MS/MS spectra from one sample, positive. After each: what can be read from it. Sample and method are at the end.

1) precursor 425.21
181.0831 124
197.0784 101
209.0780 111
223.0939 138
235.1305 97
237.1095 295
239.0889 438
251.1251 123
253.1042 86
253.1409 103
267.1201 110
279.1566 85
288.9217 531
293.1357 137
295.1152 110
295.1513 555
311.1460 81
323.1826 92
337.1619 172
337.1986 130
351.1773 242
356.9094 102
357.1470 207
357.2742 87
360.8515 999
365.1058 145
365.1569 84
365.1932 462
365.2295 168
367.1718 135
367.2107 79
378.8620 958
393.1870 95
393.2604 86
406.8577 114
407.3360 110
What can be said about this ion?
Unassigned.

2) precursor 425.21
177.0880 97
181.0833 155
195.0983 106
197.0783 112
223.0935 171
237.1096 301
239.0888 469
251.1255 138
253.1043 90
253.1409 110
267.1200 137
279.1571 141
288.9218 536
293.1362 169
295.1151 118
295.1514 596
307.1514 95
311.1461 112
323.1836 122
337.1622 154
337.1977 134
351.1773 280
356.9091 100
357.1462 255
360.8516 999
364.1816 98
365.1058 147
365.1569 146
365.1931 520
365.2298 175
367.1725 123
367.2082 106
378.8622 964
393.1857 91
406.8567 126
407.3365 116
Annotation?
Unknown.

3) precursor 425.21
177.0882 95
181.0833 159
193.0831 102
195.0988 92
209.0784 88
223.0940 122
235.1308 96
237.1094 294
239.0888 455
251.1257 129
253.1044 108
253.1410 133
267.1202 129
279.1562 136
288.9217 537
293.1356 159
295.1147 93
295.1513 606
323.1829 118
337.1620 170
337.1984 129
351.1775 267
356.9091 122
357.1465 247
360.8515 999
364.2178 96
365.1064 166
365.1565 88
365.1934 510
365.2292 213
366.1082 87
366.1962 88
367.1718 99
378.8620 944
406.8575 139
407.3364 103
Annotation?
No confident match or formula.

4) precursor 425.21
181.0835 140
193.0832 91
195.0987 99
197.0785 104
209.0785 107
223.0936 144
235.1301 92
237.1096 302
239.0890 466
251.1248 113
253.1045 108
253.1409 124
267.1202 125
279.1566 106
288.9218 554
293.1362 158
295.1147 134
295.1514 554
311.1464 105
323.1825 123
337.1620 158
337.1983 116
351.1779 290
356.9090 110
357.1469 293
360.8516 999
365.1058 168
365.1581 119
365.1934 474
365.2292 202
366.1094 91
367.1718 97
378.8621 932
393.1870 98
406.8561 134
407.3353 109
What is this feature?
Unassigned.

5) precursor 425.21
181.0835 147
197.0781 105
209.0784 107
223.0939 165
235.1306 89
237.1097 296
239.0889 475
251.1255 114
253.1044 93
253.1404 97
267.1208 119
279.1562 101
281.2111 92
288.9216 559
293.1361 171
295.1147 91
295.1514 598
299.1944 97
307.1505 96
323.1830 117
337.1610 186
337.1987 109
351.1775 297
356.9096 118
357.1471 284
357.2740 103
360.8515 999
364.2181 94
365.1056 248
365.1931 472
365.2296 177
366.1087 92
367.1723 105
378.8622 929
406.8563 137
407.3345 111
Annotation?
Unassigned.

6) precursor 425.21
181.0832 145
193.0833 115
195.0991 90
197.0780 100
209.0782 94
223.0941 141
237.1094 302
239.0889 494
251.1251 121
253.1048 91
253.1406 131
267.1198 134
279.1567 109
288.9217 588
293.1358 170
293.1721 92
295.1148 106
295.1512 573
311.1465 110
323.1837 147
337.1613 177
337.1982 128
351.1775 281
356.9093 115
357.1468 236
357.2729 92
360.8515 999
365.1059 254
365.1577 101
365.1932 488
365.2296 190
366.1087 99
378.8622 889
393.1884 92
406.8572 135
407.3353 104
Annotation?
No confident match or formula.

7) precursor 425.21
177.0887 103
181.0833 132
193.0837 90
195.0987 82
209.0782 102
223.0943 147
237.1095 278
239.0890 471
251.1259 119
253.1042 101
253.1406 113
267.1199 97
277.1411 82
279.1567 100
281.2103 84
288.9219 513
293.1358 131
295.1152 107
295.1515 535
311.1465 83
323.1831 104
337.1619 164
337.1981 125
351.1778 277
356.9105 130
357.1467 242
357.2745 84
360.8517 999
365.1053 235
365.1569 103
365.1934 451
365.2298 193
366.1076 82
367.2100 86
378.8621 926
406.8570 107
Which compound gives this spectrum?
Not annotated.

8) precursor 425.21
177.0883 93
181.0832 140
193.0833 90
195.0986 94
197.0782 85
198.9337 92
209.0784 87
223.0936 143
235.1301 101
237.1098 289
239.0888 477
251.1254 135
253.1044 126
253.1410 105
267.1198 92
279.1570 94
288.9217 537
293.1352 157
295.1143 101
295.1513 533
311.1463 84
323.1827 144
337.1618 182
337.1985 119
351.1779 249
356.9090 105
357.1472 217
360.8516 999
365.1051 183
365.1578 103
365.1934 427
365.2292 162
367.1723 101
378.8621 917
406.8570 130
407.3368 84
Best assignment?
No confident match or formula.

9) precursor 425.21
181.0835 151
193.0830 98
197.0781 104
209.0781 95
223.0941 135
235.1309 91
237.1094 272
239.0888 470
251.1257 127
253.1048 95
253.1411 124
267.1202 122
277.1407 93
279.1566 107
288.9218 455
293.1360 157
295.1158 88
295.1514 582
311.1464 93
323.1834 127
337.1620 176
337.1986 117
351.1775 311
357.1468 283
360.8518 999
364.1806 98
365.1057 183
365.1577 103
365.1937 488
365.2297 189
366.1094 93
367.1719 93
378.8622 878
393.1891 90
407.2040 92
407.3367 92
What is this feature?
Unknown.

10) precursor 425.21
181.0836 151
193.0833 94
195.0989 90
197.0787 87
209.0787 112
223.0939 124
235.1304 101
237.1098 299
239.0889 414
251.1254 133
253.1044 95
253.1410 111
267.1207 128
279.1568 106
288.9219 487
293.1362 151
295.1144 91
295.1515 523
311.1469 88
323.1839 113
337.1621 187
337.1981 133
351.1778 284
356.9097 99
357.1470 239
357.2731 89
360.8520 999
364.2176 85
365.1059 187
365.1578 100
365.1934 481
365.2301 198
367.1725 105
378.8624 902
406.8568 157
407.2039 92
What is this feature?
Unassigned.

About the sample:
Instrument: LTQ Orbitrap
Run type: standard
Extract: 75% methanol with 0.1% formic acid
Material: polyphenol standard compound
Project: MSn study of polyphenol standards
